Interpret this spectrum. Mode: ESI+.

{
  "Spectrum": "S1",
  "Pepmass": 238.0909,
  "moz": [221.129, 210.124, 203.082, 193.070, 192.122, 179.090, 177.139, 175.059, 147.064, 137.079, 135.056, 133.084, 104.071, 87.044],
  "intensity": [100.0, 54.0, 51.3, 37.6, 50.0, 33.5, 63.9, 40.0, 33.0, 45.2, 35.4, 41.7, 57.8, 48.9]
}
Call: Best ion formula, uncertain: C11H13N2O4+. The selected precursor is its M+1 isotope peak. Collision energy 30.

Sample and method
Species: Bacteroides uniformis
Mass spectrometer: Thermo Orbitrap Exploris 480
Run details: material: culture supernatant; medium: tryptic soy broth; strain: strain F8; condition: MECFS; chromatography: Reversed phase; CORTECS UPLC T3 (50 x 2.1mm, 1.6um); sample source: Human gut bacteria
Project: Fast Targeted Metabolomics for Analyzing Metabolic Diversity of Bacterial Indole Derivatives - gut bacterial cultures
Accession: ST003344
